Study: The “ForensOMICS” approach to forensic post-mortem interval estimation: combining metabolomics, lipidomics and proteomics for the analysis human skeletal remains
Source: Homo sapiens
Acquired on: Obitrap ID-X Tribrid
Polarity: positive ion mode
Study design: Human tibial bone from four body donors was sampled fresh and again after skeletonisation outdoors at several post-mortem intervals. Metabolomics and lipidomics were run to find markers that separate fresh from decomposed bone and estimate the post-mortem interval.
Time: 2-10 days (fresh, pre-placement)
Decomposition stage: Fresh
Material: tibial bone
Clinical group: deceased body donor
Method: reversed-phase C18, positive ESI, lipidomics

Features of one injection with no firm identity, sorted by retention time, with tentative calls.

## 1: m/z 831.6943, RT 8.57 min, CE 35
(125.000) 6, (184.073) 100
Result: Ion C47H96N2O7P+, likely [M+H]+ of C47H95N2O7P; structure open. A better scan would help confirm this.
Fragment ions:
- 125.000 = C2H6O4P+
- 184.073 = C5H15NO4P+

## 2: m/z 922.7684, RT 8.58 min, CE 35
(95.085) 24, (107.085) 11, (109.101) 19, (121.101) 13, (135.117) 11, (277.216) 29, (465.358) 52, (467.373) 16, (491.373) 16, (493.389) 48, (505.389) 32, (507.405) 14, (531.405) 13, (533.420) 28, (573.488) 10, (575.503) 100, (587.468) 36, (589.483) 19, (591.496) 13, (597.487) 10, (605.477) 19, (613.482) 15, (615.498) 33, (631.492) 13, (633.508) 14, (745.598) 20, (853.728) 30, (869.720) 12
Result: Small ions: 135.117 C10H15+, 121.101 C9H13+, 109.101 C8H13+, 107.085 C8H11+, 95.085 C7H11+. No confident formula. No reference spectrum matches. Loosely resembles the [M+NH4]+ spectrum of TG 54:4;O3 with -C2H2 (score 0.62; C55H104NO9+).

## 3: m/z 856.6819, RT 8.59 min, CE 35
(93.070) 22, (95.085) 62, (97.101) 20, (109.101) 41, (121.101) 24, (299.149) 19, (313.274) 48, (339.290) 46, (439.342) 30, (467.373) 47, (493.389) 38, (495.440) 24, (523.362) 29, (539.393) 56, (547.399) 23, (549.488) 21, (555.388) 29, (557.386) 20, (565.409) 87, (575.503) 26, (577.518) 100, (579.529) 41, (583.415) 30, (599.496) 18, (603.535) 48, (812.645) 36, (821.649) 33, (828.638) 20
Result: Small ions: 121.101 C9H13+, 109.101 C8H13+, 97.101 C7H13+, 95.085 C7H11+, 93.070 C7H9+. No confident formula. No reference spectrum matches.

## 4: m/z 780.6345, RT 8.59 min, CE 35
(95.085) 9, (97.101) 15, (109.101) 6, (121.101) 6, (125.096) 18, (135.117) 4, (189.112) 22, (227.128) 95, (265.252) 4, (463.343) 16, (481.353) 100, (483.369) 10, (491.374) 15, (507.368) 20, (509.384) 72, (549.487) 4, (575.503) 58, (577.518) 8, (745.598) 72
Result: Ion formula probably C46H86NO8+.
Fragment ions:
- 95.085 = C7H11+
- 97.101 = C7H13+
- 109.101 = C8H13+
- 121.101 = C9H13+
- 125.096 = C8H13O+
- 135.117 = C10H15+
- 189.112 = C9H17O4+
- 227.128 = C12H19O4+
- 265.252 = C18H33O+
- 463.343 = C28H47O5+
- 481.353 = C28H49O6+
- 483.369 = C28H51O6+
- 491.374 = C30H51O5+
- 507.368 = C30H51O6+
- 509.384 = C30H53O6+
- 549.487 = C35H65O4+
- 575.503 = C37H67O4+
- 577.518 = C37H69O4+
- 745.598 = C46H81O7+ (loss of H2O + NH3)

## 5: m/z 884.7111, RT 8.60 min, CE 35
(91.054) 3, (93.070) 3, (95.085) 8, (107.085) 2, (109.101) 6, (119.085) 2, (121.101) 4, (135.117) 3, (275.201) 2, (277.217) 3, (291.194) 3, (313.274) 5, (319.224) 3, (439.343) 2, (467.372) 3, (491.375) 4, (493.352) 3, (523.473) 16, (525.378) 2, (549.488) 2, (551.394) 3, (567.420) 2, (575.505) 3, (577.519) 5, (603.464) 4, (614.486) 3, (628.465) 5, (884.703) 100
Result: Small ions: 135.117 C10H15+, 121.101 C9H13+, 119.085 C9H11+, 109.101 C8H13+, 107.085 C8H11+, 95.085 C7H11+, 93.070 C7H9+, 91.054 C7H7+. Commonly read as 91.054 (benzyl or tropylium), though other structures fit. No confident formula. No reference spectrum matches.

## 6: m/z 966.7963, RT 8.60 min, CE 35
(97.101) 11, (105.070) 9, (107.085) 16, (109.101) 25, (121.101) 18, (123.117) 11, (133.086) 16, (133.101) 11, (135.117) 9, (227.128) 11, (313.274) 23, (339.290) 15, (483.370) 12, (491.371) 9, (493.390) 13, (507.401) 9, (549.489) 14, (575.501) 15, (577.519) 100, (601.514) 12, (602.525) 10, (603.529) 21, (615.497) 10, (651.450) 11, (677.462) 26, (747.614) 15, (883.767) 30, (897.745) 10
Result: Ion formula probably C57H108NO10+. Another ion of the same compound would help confirm this.
Fragment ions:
- 97.101 = C7H13+
- 105.070 = C8H9+
- 107.085 = C8H11+
- 109.101 = C8H13+
- 121.101 = C9H13+
- 123.117 = C9H15+
- 135.117 = C10H15+
- 227.128 = C12H19O4+
- 313.274 = C19H37O3+
- 339.290 = C21H39O3+
- 491.371 = C30H51O5+
- 493.390 = C30H53O5+
- 549.489 = C35H65O4+
- 575.501 = C37H67O4+
- 577.519 = C37H69O4+
- 602.525 = C39H70O4+•
- 747.614 = C46H83O7+

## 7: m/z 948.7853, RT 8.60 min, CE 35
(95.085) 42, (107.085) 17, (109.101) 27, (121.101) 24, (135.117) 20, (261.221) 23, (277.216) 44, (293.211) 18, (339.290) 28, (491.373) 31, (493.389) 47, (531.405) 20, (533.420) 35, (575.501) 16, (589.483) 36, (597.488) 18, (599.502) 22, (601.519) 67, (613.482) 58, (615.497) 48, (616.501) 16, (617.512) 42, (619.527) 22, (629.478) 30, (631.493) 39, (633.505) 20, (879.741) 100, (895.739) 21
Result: Ion formula probably C57H106NO9+.
Fragment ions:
- 95.085 = C7H11+
- 107.085 = C8H11+
- 109.101 = C8H13+
- 121.101 = C9H13+
- 135.117 = C10H15+
- 261.221 = C18H29O+
- 277.216 = C18H29O2+
- 293.211 = C18H29O3+
- 339.290 = C21H39O3+
- 491.373 = C30H51O5+
- 493.389 = C30H53O5+
- 531.405 = C33H55O5+
- 533.420 = C33H57O5+
- 575.501 = C37H67O4+
- 589.483 = C37H65O5+
- 599.502 = C39H67O4+
- 601.519 = C39H69O4+
- 615.497 = C39H67O5+
- 617.512 = C39H69O5+
- 619.527 = C39H71O5+
- 631.493 = C39H67O6+
- 633.505 = C39H69O6+
- 895.739 = C57H99O7+ (loss of 2 H2O + NH3)

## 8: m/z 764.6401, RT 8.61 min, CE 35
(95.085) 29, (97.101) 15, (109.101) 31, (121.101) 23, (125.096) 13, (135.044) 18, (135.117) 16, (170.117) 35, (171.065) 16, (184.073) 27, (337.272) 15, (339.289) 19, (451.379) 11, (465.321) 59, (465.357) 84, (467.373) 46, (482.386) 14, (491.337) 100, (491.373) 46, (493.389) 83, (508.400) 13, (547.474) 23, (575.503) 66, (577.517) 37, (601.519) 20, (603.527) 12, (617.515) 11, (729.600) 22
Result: Ion C46H86NO7+, likely [M+H]+ of C46H85NO7; structure open. Likely class: Glycerolipids. A better scan would help confirm this.
Chance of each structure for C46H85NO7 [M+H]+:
- CCCCCCCCC=CCCCCCCCC(=O)OC(COC(=O)CCCCCCCCCCCCCCC)COC(=O)CCCCCCCC(N)=O (in silico) 0.06
- CCCCCCCCC=CCCCCCCCC(=O)OCC(COC(=O)CCCCCCCCCCCCCCC)OC(=O)CCCCCCCC(N)=O (in silico) 0.04
- CCCCCCCCC=CCCCCCCCC(=O)OCC(COC(=O)CCCCCCCC(N)=O)OC(=O)CCCCCCCCCCCCCCC (in silico) 0.03
- other 0.87
Fragment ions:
- 95.085 = C7H11+
- 97.101 = C7H13+
- 109.101 = C8H13+
- 121.101 = C9H13+
- 125.096 = C8H13O+
- 135.044 = C8H7O2+
- 135.117 = C10H15+
- 170.117 = C9H16NO2+
- 171.065 = C8H11O4+
- 184.073 = C9H12O4+•
- 337.272 = C21H37O3+
- 339.289 = C21H39O3+
- 451.379 = C28H51O4+
- 465.321 = C27H45O6+
- 465.357 = C28H49O5+
- 467.373 = C28H51O5+
- 491.373 = C30H51O5+
- 493.389 = C30H53O5+
- 508.400 = C30H54NO5+
- 547.474 = C35H63O4+
- 575.503 = C37H67O4+
- 577.517 = C37H69O4+
- 601.519 = C39H69O4+
- 617.515 = C39H69O5+
- 729.600 = C46H81O6+ (loss of H2O + NH3)

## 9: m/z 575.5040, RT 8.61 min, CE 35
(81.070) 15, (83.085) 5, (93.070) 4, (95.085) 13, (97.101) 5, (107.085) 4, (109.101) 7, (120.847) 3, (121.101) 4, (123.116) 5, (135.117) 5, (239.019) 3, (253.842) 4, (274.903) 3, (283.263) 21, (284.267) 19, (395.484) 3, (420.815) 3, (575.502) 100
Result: Ion formula probably C37H67O4+. A better scan would help confirm this.
Fragment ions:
- 81.070 = C6H9+
- 83.085 = C6H11+
- 93.070 = C7H9+
- 95.085 = C7H11+
- 97.101 = C7H13+
- 107.085 = C8H11+
- 109.101 = C8H13+
- 121.101 = C9H13+
- 123.116 = C9H15+
- 135.117 = C10H15+
- 283.263 = C18H35O2+
- 575.502 = C37H67O4+ precursor

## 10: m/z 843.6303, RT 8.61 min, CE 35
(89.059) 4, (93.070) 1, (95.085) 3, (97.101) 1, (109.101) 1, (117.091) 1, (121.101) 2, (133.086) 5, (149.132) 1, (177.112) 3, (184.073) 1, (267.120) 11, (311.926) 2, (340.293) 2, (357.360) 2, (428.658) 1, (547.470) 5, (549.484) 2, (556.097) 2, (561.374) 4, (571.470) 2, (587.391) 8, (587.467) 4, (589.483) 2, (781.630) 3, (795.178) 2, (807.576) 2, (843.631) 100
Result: Ion formula probably C49H88NaO9+. The spectrum may be mixed.
Fragment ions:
- 93.070 = C7H9+
- 95.085 = C7H11+
- 97.101 = C7H13+
- 109.101 = C8H13+
- 117.091 = C6H13O2+
- 121.101 = C9H13+
- 149.132 = C11H17+
- 184.073 = C9H12O4+•
- 267.120 = C12H20NaO5+
- 561.374 = C31H54NaO7+
- 587.391 = C33H56NaO7+
- 587.467 = C37H63O5+
- 589.483 = C37H65O5+
- 781.630 = C48H86NaO6+ (loss of CH2O3)
- 843.631 = C49H88NaO9+ precursor

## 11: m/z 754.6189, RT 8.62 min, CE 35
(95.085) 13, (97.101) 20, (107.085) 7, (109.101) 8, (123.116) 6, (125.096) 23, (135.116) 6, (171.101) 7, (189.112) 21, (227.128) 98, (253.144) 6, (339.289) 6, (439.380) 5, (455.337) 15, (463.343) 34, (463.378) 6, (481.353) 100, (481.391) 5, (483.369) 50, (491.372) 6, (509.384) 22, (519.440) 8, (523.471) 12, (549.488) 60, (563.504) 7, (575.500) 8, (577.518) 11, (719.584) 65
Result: Ion formula probably C44H84NO8+.
Fragment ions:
- 95.085 = C7H11+
- 97.101 = C7H13+
- 107.085 = C8H11+
- 109.101 = C8H13+
- 123.116 = C9H15+
- 125.096 = C8H13O+
- 135.116 = C10H15+
- 171.101 = C9H15O3+
- 189.112 = C9H17O4+
- 227.128 = C12H19O4+
- 253.144 = C14H21O4+
- 339.289 = C21H39O3+
- 439.380 = C27H51O4+
- 455.337 = C26H47O6+
- 463.378 = C29H51O4+
- 481.353 = C28H49O6+
- 483.369 = C28H51O6+
- 509.384 = C30H53O6+
- 519.440 = C33H59O4+
- 523.471 = C33H63O4+
- 549.488 = C35H65O4+
- 563.504 = C36H67O4+
- 575.500 = C37H67O4+
- 577.518 = C37H69O4+
- 719.584 = C44H79O7+ (loss of H2O + NH3)

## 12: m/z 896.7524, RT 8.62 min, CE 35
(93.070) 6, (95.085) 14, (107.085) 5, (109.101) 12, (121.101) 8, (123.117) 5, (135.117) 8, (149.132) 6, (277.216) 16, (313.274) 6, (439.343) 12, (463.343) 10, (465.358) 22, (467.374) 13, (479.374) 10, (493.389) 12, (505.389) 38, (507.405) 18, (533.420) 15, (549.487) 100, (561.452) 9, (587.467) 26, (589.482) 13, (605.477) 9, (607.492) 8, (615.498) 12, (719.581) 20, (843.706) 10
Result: Small ions: 149.132 C11H17+, 135.117 C10H15+, 123.117 C9H15+, 121.101 C9H13+, 109.101 C8H13+, 107.085 C8H11+, 95.085 C7H11+, 93.070 C7H9+. No confident formula. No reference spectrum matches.

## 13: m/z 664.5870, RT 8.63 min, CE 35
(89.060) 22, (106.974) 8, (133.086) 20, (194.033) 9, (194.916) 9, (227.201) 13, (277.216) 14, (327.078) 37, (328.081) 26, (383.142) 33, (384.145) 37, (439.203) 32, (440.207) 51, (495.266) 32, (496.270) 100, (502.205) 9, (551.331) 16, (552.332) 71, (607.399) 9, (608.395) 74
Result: Composition C39H79NNaO5+; not identified further. Another ion of the same compound would help confirm this. Some main peaks are unassigned, so the spectrum may be mixed.

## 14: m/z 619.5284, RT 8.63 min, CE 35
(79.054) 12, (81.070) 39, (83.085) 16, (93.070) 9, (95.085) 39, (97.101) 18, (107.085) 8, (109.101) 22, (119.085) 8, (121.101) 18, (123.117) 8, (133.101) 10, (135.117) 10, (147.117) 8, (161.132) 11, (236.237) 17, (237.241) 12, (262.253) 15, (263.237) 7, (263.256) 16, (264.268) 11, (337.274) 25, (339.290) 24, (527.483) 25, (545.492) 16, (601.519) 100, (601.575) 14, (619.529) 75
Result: Ion formula probably C39H71O5+.
Fragment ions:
- 79.054 = C6H7+
- 81.070 = C6H9+
- 83.085 = C6H11+
- 93.070 = C7H9+
- 95.085 = C7H11+
- 97.101 = C7H13+
- 107.085 = C8H11+
- 109.101 = C8H13+
- 119.085 = C9H11+
- 121.101 = C9H13+
- 123.117 = C9H15+
- 135.117 = C10H15+
- 147.117 = C11H15+
- 161.132 = C12H17+
- 263.237 = C18H31O+
- 337.274 = C21H37O3+
- 339.290 = C21H39O3+
- 527.483 = C36H63O2+ (loss of C3H8O3)
- 545.492 = C36H65O3+ (loss of C3H6O2)
- 601.519 = C39H69O4+ (loss of H2O)
- 619.529 = C39H71O5+ precursor

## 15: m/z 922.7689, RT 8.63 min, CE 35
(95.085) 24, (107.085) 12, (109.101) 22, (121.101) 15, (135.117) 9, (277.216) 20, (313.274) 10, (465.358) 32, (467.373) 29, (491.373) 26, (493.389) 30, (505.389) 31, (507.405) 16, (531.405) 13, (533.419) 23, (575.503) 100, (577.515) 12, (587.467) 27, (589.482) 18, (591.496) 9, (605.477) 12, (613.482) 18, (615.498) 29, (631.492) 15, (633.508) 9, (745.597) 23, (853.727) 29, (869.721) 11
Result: Small ions: 135.117 C10H15+, 121.101 C9H13+, 109.101 C8H13+, 107.085 C8H11+, 95.085 C7H11+. No confident formula. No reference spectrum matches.

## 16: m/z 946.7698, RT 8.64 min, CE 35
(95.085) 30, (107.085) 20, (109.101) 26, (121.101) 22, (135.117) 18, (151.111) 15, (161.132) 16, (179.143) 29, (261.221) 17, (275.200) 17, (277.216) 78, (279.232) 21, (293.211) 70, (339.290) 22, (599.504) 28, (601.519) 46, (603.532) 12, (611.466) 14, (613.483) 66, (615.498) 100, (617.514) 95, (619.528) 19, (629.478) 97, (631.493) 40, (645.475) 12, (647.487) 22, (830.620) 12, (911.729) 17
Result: Ion formula probably C57H104NO9+.
Fragment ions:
- 95.085 = C7H11+
- 107.085 = C8H11+
- 109.101 = C8H13+
- 121.101 = C9H13+
- 135.117 = C10H15+
- 151.111 = C10H15O+
- 161.132 = C12H17+
- 179.143 = C12H19O+
- 261.221 = C18H29O+
- 275.200 = C18H27O2+
- 277.216 = C18H29O2+
- 279.232 = C18H31O2+
- 293.211 = C18H29O3+
- 339.290 = C21H39O3+
- 599.504 = C39H67O4+
- 601.519 = C39H69O4+
- 603.532 = C39H71O4+
- 613.483 = C39H65O5+
- 615.498 = C39H67O5+
- 617.514 = C39H69O5+
- 619.528 = C39H71O5+
- 629.478 = C39H65O6+
- 631.493 = C39H67O6+
- 647.487 = C39H67O7+
- 911.729 = C57H99O8+ (loss of H2O + NH3)

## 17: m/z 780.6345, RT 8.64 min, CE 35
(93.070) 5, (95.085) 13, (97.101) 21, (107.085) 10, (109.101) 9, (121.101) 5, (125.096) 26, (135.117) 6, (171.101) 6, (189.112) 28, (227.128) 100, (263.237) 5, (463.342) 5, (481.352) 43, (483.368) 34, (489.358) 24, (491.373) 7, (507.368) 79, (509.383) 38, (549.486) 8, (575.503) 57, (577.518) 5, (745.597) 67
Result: Ion formula probably C46H86NO8+.
Fragment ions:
- 93.070 = C7H9+
- 95.085 = C7H11+
- 97.101 = C7H13+
- 107.085 = C8H11+
- 109.101 = C8H13+
- 121.101 = C9H13+
- 125.096 = C8H13O+
- 135.117 = C10H15+
- 171.101 = C9H15O3+
- 189.112 = C9H17O4+
- 227.128 = C12H19O4+
- 263.237 = C18H31O+
- 463.342 = C28H47O5+
- 481.352 = C28H49O6+
- 483.368 = C28H51O6+
- 491.373 = C30H51O5+
- 507.368 = C30H51O6+
- 509.383 = C30H53O6+
- 549.486 = C35H65O4+
- 575.503 = C37H67O4+
- 577.518 = C37H69O4+
- 745.597 = C46H81O7+ (loss of H2O + NH3)

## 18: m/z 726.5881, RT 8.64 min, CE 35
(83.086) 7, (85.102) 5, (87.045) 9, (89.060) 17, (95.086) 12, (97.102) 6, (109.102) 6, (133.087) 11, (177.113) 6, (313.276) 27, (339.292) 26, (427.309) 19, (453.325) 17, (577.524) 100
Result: Composition C42H80NO8+; not identified further. The spectrum may be mixed.

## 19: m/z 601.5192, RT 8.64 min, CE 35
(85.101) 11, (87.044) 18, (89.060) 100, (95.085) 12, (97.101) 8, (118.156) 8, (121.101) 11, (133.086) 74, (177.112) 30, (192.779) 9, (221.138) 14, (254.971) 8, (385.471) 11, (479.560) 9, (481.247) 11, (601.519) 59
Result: Ion formula probably C39H69O4+. Another ion of the same compound would help confirm this. The spectrum may be mixed.
Fragment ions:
- 85.101 = C6H13+
- 87.044 = C4H7O2+
- 95.085 = C7H11+
- 97.101 = C7H13+
- 121.101 = C9H13+
- 601.519 = C39H69O4+ precursor
